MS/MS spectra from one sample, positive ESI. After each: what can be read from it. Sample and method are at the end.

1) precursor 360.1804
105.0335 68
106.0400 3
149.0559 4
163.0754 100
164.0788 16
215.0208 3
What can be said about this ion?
[M+NH4]+ of C20H22O5; best candidate, uncertain: Di(propylene glycol) dibenzoate, CC(COCC(C)OC(=O)c1ccccc1)OC(=O)c1ccccc1. Class: Benzene and substituted derivatives. Retention 0.0 min.
Chance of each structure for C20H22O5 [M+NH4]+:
  Di(propylene glycol) dibenzoate, CC(COCC(C)OC(=O)c1ccccc1)OC(=O)c1ccccc1: 0.63
  2-(2-benzoyloxypropoxy)propyl benzoate, CC(COC(=O)c1ccccc1)OCC(C)OC(=O)c1ccccc1: 0.14
  2-(1-benzoyloxypropan-2-yloxy)propyl benzoate, CC(COC(=O)c1ccccc1)OC(C)COC(=O)c1ccccc1: 0.06
  3-(3-benzoyloxypropoxy)propyl benzoate, O=C(OCCCOCCCOC(=O)c1ccccc1)c1ccccc1: 0.04
  something else: 0.13
Peak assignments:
  105.0335 C7H5O+
  163.0754 C10H11O2+ loss of C10H15NO3

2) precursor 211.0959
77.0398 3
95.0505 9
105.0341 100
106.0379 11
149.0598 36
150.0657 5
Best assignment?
Likely 2-(2-Hydroxyethoxy)ethyl benzoate, O=C(OCCOCCO)c1ccccc1 (C11H14O4, [M+H]+). Class: Benzene and substituted derivatives. Retention 0.1 min.
Chance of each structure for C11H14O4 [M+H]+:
  2-(2-Hydroxyethoxy)ethyl benzoate, O=C(OCCOCCO)c1ccccc1: 0.75
  something else: 0.25
Peak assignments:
  105.0341 C7H5O+ benzoyl
  149.0598 C9H9O2+ loss of C2H6O2

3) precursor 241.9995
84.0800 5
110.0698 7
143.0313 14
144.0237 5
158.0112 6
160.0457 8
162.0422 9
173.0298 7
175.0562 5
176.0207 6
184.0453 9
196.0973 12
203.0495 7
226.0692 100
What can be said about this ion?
Likely inorganic or metal-containing ion. A better scan would help confirm this. Retention 0.2 min.

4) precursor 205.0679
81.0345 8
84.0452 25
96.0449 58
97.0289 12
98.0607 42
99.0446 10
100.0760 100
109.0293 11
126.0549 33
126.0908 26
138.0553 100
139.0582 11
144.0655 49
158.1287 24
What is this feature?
Tentative composition C6H14NaO6+. A better scan would help confirm this. Much of the strong signal is not assigned to this ion. Retention 0.3 min.

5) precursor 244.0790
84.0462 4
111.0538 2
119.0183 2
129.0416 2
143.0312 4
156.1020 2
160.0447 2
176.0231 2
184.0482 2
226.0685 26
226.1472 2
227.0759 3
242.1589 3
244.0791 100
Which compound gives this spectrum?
Likely formula C8H15NO6 ([M+Na]+, ion C8H15NNaO6+). Retention 0.3 min.
Chance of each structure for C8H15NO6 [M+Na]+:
  N-acetylglucosamine, CC(=O)NC1C(O)OC(CO)C(O)C1O: 0.07
  N-Acetyl-D-Mannosamine, CC(=O)NC(C=O)C(O)C(O)C(O)CO: 0.04
  something else: 0.89
Peak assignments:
  143.0312 C4H8NaO4+ loss of C4H7NO2
  226.0685 C8H13NNaO5+ loss of H2O
  244.0791 C8H15NNaO6+ (precursor)

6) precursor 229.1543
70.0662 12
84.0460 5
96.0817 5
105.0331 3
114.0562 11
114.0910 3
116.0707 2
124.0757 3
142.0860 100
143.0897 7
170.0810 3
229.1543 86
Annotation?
[M]+ of C11H21N2O3; best candidate, uncertain: Tmap, CC(C(=O)N1CCCC1C(=O)[O-])[N+](C)(C)C. Retention 0.3 min.
Chance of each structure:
  Tmap, CC(C(=O)N1CCCC1C(=O)[O-])[N+](C)(C)C as [M]+: 0.68
  C[N+](C)(C)CCC(=O)N1CCCC1C(=O)O as [M]+ (in silico): 0.03
  something else: 0.29
Peak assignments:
  70.0662 C4H8N+ loss of C7H13NO3
  96.0817 C6H10N+ loss of C5H11NO3
  142.0860 C7H12NO2+ loss of C4H9NO
  229.1543 C11H21N2O3+ (precursor)

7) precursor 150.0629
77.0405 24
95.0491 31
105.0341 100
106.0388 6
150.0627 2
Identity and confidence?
Ion formula C9H9O2+; adduct and structure open. What was isolated is the M+1 isotope of that ion. Retention 0.6 min.

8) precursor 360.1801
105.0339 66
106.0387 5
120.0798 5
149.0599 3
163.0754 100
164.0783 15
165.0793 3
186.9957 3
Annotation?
[M+NH4]+ of C20H22O5; best candidate, uncertain: Di(propylene glycol) dibenzoate, CC(COCC(C)OC(=O)c1ccccc1)OC(=O)c1ccccc1. Class: Benzene and substituted derivatives. Retention 0.6 min.
Chance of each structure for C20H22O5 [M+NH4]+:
  Di(propylene glycol) dibenzoate, CC(COCC(C)OC(=O)c1ccccc1)OC(=O)c1ccccc1: 0.63
  2-(2-benzoyloxypropoxy)propyl benzoate, CC(COC(=O)c1ccccc1)OCC(C)OC(=O)c1ccccc1: 0.14
  2-(1-benzoyloxypropan-2-yloxy)propyl benzoate, CC(COC(=O)c1ccccc1)OC(C)COC(=O)c1ccccc1: 0.06
  3-(3-benzoyloxypropoxy)propyl benzoate, O=C(OCCCOCCCOC(=O)c1ccccc1)c1ccccc1: 0.04
  something else: 0.13
Peak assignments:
  105.0339 C7H5O+
  163.0754 C10H11O2+ loss of C10H15NO3

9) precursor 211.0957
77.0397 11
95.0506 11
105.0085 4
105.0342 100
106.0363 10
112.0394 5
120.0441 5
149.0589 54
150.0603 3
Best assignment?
Likely 2-(2-Hydroxyethoxy)ethyl benzoate, O=C(OCCOCCO)c1ccccc1 (C11H14O4, [M+H]+). Class: Benzene and substituted derivatives. Retention 0.6 min.
Chance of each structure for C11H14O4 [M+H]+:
  2-(2-Hydroxyethoxy)ethyl benzoate, O=C(OCCOCCO)c1ccccc1: 0.74
  something else: 0.26
Peak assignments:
  77.0397 C6H5+ phenyl
  105.0342 C7H5O+ benzoyl
  149.0589 C9H9O2+ loss of C2H6O2

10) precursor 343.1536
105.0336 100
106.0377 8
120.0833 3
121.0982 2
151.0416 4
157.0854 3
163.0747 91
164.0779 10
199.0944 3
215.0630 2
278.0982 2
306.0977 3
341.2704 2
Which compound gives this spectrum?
[M+H]+ of C20H22O5; best candidate, uncertain: Di(propylene glycol) dibenzoate, CC(COCC(C)OC(=O)c1ccccc1)OC(=O)c1ccccc1. Class: Benzene and substituted derivatives. Retention 0.7 min.
Chance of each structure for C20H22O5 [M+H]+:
  Di(propylene glycol) dibenzoate, CC(COCC(C)OC(=O)c1ccccc1)OC(=O)c1ccccc1: 0.60
  2-(2-benzoyloxypropoxy)propyl benzoate, CC(COC(=O)c1ccccc1)OCC(C)OC(=O)c1ccccc1: 0.11
  3-(3-benzoyloxypropoxy)propyl benzoate, O=C(OCCCOCCCOC(=O)c1ccccc1)c1ccccc1: 0.10
  2-(1-benzoyloxypropan-2-yloxy)propyl benzoate, CC(COC(=O)c1ccccc1)OC(C)COC(=O)c1ccccc1: 0.09
  something else: 0.10
Peak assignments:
  105.0336 C7H5O+
  163.0747 C10H11O2+ loss of C10H12O3

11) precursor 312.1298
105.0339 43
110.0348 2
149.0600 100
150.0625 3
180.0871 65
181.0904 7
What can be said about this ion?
[M+H]+ of C12H17N5O5; best candidate, uncertain: N2,N2-Dimethylguanosine, CN(C)c1nc2c(ncn2C2OC(CO)C(O)C2O)c(=O)[nH]1. Class: Purine nucleosides. Retention 0.7 min.
Chance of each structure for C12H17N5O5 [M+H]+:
  N2,N2-Dimethylguanosine, CN(C)c1nc2c(ncn2C2OC(CO)C(O)C2O)c(=O)[nH]1: 0.68
  something else: 0.32
Peak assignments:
  105.0339 C7H5O+
  149.0600 C9H9O2+ loss of C3H9N5O3

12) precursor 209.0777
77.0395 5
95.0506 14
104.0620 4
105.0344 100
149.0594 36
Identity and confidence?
Tentative composition C9H14NaO4+. A better scan would help confirm this. Retention 0.9 min.
Peak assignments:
  77.0395 C6H5+ loss of C3H9NaO4
  105.0344 C7H5O+ loss of C2H9NaO3
  149.0594 C9H9O2+ loss of H5NaO2

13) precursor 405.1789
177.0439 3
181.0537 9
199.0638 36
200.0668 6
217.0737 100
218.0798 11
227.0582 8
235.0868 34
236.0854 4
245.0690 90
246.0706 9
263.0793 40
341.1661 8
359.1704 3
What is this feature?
Candidate ion formulas, none certain: C16H29N4O6S+, score 0.13. Retention 1.0 min.

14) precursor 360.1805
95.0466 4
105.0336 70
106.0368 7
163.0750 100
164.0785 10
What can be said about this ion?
[M+NH4]+ of C20H22O5; best candidate, uncertain: Di(propylene glycol) dibenzoate, CC(COCC(C)OC(=O)c1ccccc1)OC(=O)c1ccccc1. Class: Benzene and substituted derivatives. Retention 1.1 min.
Chance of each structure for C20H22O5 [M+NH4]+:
  Di(propylene glycol) dibenzoate, CC(COCC(C)OC(=O)c1ccccc1)OC(=O)c1ccccc1: 0.63
  2-(2-benzoyloxypropoxy)propyl benzoate, CC(COC(=O)c1ccccc1)OCC(C)OC(=O)c1ccccc1: 0.14
  2-(1-benzoyloxypropan-2-yloxy)propyl benzoate, CC(COC(=O)c1ccccc1)OC(C)COC(=O)c1ccccc1: 0.06
  3-(3-benzoyloxypropoxy)propyl benzoate, O=C(OCCCOCCCOC(=O)c1ccccc1)c1ccccc1: 0.04
  something else: 0.13
Peak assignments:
  105.0336 C7H5O+
  163.0750 C10H11O2+ loss of C10H15NO3

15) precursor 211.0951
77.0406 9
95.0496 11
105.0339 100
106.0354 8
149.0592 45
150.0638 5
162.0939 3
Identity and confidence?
Likely 2-(2-Hydroxyethoxy)ethyl benzoate, O=C(OCCOCCO)c1ccccc1 (C11H14O4, [M+H]+). Class: Benzene and substituted derivatives. Retention 1.2 min.
Chance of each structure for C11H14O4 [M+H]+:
  2-(2-Hydroxyethoxy)ethyl benzoate, O=C(OCCOCCO)c1ccccc1: 0.75
  something else: 0.25
Peak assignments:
  95.0496 C6H7O+ loss of C5H8O3
  105.0339 C7H5O+ benzoyl
  149.0592 C9H9O2+ loss of C2H6O2

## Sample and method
Species: Homo sapiens
Acquired on: maXis
Preparation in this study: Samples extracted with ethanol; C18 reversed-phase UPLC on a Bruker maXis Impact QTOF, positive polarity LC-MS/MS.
Material: feces
Method: C18 RP-UPLC maXis Impact positive mode
Clinical group: healthy late preterm infant
Repository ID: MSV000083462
